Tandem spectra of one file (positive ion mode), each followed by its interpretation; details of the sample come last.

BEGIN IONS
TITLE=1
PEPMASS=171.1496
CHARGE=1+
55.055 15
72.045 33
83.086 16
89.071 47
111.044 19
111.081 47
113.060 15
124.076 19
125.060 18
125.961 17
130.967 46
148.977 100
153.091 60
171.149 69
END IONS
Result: Best ion formula, uncertain: C9H19N2O+. This scan alone may not settle the call. Much of the strong signal is not assigned to this ion. It comes off at 0.7 min.

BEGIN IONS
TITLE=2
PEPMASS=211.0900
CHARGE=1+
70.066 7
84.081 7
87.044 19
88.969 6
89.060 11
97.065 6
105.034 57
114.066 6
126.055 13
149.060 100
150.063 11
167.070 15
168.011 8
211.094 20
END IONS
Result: Low-mass fragments fit 84.081 C5H10N+, 70.066 C4H8N+. No formula scored well. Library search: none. It comes off at 0.5 min.

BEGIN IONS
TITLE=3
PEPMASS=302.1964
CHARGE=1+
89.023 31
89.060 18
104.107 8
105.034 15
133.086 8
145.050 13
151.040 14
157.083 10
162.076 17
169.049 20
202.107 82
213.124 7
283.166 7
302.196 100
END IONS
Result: Best ion formula, uncertain: C15H28NO5+. This scan alone may not settle the call. It comes off at 0.6 min.

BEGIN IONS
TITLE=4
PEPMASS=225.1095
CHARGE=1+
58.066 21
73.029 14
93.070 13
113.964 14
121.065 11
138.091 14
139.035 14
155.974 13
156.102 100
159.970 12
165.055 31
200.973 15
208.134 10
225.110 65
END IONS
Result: Best ion formula, uncertain: C10H18NaO4+. This scan alone may not settle the call. Much of the strong signal is not assigned to this ion. It comes off at 0.7 min.

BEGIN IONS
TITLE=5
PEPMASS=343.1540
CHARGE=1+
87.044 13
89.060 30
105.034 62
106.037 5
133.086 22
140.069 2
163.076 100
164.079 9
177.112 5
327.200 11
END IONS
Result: [M+H]+ of C20H22O5; best candidate, uncertain: Di(propylene glycol) dibenzoate, CC(COCC(C)OC(=O)c1ccccc1)OC(=O)c1ccccc1. It comes off at 0.7 min.
Possible structures for C20H22O5 [M+H]+ (probability): 0.58 Di(propylene glycol) dibenzoate, CC(COCC(C)OC(=O)c1ccccc1)OC(=O)c1ccccc1 | 0.11 2-(2-benzoyloxypropoxy)propyl benzoate, CC(COC(=O)c1ccccc1)OCC(C)OC(=O)c1ccccc1 | 0.10 3-(3-benzoyloxypropoxy)propyl benzoate, O=C(OCCCOCCCOC(=O)c1ccccc1)c1ccccc1 | 0.09 2-(1-benzoyloxypropan-2-yloxy)propyl benzoate, CC(COC(=O)c1ccccc1)OC(C)COC(=O)c1ccccc1 | 0.12 other

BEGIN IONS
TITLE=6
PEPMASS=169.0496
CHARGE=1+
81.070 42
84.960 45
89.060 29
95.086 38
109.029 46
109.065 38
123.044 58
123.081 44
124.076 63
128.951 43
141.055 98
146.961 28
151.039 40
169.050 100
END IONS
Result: Losses from the precursor: H2O to 151.039, CO to 141.055, CH2O2 to 123.044, C2H4O2 to 109.029. Low-mass fragments fit 89.060 C4H9O2+, 81.070 C6H9+. Often a marker: 89.060 (polyethylene glycol unit); isomers are possible. No formula scored well. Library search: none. It comes off at 0.6 min.

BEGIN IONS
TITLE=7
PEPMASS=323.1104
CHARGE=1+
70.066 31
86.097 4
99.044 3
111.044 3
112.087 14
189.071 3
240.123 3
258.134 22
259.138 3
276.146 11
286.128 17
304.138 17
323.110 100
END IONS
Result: Low-mass fragments fit 86.097 C5H12N+, 70.066 C4H8N+. Often a marker: 70.066 (proline immonium); isomers are possible. No formula scored well. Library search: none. It comes off at 0.7 min.

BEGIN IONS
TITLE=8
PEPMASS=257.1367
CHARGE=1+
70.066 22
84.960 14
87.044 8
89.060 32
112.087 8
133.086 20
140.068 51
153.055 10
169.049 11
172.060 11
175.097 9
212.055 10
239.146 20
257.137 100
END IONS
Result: Low-mass fragments fit 89.060 C4H9O2+, 87.044 C4H7O2+, 70.066 C4H8N+. Often a marker: 89.060 (polyethylene glycol unit), 70.066 (proline immonium); isomers are possible. No formula scored well. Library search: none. It comes off at 0.6 min.

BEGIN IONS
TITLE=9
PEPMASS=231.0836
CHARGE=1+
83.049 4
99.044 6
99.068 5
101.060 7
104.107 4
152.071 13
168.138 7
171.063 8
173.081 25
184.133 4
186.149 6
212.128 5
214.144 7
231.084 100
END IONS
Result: Losses from the precursor: C2H4O2 to 171.063. No formula scored well. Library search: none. It comes off at 0.6 min.

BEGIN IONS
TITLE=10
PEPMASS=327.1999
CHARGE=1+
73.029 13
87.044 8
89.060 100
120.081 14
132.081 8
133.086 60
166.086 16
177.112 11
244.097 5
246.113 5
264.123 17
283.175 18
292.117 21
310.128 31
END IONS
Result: Low-mass fragments fit 120.081 C8H10N+, 89.060 C4H9O2+, 87.044 C4H7O2+, 73.029 C3H5O2+. Often a marker: 89.060 (polyethylene glycol unit); isomers are possible. No formula scored well. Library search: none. It comes off at 0.7 min.

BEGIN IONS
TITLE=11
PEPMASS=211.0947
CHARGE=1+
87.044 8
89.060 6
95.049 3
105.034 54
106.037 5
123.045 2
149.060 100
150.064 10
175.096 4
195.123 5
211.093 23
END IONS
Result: Best ion formula, uncertain: C9H16NaO4+. Another ion of the same compound would help confirm this. It comes off at 0.7 min.

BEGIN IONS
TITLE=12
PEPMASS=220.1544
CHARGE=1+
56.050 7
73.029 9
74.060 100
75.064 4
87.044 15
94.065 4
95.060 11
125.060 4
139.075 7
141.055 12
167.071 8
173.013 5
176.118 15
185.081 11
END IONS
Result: Best ion formula, uncertain: C10H22NO4+. It comes off at 0.5 min.

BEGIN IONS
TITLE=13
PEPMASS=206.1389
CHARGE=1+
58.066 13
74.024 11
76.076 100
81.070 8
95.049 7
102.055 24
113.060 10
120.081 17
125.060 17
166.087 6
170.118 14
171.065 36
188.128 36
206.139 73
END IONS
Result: Losses from the precursor: H2O to 188.128, 2 H2O to 170.118. [M+H]+ of C9H19NO4, probably Dexpanthenol, CC(C)(CO)C(O)C(=O)NCCCO. It comes off at 0.6 min.
Possible structures for C9H19NO4 [M+H]+ (probability): 0.80 Dexpanthenol, CC(C)(CO)C(O)C(=O)NCCCO | 0.20 other

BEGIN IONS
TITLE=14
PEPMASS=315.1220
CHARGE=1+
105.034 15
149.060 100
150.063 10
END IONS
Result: [M+H]+ of C18H18O5, probably Diethylene glycol dibenzoate, O=C(OCCOCCOC(=O)c1ccccc1)c1ccccc1. It comes off at 0.6 min.
Possible structures for C18H18O5 [M+H]+ (probability): 0.84 Diethylene glycol dibenzoate, O=C(OCCOCCOC(=O)c1ccccc1)c1ccccc1 | 0.16 other

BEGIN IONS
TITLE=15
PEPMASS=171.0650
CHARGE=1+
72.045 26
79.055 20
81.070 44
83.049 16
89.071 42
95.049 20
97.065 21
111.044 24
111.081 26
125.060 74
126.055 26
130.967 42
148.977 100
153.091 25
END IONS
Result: Losses from the precursor: CH2O2 to 125.060, C2H4O2 to 111.044, C2H2O3 to 97.065. C8H11O4+; most likely C8H10O4 as [M+H]+. No structure assigned. It comes off at 0.6 min.

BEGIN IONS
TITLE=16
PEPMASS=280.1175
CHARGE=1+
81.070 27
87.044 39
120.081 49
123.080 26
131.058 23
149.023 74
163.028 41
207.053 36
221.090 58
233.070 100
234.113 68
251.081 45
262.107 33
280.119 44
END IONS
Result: Losses from the precursor: H2O to 262.107, CH2O2 to 234.113. Composition C14H18NO5+; not identified further. This scan alone may not settle the call. It comes off at 0.6 min.

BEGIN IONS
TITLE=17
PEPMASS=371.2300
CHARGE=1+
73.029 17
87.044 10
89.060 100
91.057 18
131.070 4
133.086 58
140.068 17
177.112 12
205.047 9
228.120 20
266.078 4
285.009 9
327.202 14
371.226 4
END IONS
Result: [M+H]+ of C16H34O9; probably Octaethylene glycol, OCCOCCOCCOCCOCCOCCOCCOCCO or a near isomer. Class: Organooxygen compounds. It comes off at 0.6 min.
Possible structures for C16H34O9 [M+H]+ (probability): 0.50 Octaethylene glycol, OCCOCCOCCOCCOCCOCCOCCOCCO | 0.50 other

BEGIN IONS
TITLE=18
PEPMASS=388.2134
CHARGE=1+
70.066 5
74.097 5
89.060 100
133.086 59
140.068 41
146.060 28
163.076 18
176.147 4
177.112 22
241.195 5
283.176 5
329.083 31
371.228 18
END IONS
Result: Best ion formula, uncertain: C22H30NO5+. It comes off at 0.6 min.

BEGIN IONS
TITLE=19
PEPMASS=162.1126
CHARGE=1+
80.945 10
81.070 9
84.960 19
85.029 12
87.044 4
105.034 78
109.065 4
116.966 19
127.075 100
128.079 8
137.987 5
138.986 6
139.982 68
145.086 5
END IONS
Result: Losses from the precursor: H2O + NH3 to 127.075. C7H16NO3+; most likely C7H12O3 as [M+NH4]+. No structure assigned. Much of the strong signal is not assigned to this ion. It comes off at 0.7 min.

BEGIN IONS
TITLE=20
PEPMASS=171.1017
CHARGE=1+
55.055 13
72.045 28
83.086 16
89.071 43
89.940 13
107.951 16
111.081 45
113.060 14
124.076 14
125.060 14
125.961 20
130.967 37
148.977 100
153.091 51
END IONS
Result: Losses from the precursor: H2O to 153.091, C2H6O to 125.060, C2H4O2 to 111.081. C9H15O3+; most likely C9H14O3 as [M+H]+. No structure assigned. Much of the strong signal is not assigned to this ion. It comes off at 0.7 min.

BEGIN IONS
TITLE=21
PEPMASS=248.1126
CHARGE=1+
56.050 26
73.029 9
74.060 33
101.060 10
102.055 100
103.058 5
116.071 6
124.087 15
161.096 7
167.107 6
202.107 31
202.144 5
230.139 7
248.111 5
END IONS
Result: Losses from the precursor: CH2O2 to 202.107, C6H10O4 to 102.055. Best ion formula, uncertain: C10H18NO6+. It comes off at 0.6 min.

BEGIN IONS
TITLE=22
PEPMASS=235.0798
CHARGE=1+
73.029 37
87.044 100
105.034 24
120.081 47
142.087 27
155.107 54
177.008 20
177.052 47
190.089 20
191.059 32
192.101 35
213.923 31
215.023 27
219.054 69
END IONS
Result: Low-mass fragments fit 87.044 C4H7O2+, 73.029 C3H5O2+. No formula scored well. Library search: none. It comes off at 0.7 min.

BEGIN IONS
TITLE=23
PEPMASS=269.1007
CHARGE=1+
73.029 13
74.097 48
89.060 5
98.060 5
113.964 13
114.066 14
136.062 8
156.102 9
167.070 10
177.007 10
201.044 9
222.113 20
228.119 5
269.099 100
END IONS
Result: Best ion formula, uncertain: C11H18NaO6+. This scan alone may not settle the call. It comes off at 0.6 min.

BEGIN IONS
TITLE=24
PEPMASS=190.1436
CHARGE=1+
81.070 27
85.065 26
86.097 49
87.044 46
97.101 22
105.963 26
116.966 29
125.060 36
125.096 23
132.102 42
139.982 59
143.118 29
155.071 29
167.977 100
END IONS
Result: Best ion formula, uncertain: C9H20NO3+. It comes off at 0.7 min.

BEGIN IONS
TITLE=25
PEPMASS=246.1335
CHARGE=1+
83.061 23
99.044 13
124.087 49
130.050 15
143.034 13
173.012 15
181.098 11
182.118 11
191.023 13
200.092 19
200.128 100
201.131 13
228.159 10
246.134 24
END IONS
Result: Losses from the precursor: CH2O2 to 200.128, C2H6O to 200.092, CH2O2 + H2O to 182.118. C11H20NO5+; most likely C11H19NO5 as [M+H]+. No structure assigned. Class: Carboxylic acids and derivatives. It comes off at 0.6 min.

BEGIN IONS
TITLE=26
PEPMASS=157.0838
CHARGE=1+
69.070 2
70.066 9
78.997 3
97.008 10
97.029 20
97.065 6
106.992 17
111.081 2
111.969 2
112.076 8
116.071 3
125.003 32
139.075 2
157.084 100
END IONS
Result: Low-mass fragments fit 116.071 C5H10NO2+. No formula scored well. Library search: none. It comes off at 0.7 min.

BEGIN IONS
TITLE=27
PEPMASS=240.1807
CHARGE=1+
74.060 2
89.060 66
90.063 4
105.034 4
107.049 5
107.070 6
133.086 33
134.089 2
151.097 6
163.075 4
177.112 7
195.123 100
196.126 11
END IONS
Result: Losses from the precursor: C2H7N to 195.123. [M+NH4]+ of C10H22O5, probably 3,6,9,12-Tetraoxatetradecan-1-ol, CCOCCOCCOCCOCCO. It comes off at 0.6 min.
Possible structures for C10H22O5 [M+NH4]+ (probability): 0.73 3,6,9,12-Tetraoxatetradecan-1-ol, CCOCCOCCOCCOCCO | 0.27 other

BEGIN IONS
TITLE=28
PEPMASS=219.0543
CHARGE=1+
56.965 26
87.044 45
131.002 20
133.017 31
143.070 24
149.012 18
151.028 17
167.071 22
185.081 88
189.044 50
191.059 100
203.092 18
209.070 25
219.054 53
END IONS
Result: Reads as calcium adduct ion (CaC7H15O5+). This scan alone may not settle the call. It comes off at 0.7 min.

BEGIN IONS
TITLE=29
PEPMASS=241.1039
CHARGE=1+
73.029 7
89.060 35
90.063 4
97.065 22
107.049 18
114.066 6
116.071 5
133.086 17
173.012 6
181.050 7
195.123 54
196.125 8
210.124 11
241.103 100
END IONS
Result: Low-mass fragments fit 89.060 C4H9O2+, 73.029 C3H5O2+. Often a marker: 89.060 (polyethylene glycol unit); isomers are possible. No formula scored well. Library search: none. It comes off at 0.6 min.

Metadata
Organism or sample type: Homo sapiens
Acquired on: Q Exactive
Time: day 5
Method: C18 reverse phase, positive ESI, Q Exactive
Material: feces
Extract: ethanol-water (9:1)
Keywords: SEED, untargeted metabolomics, fecal
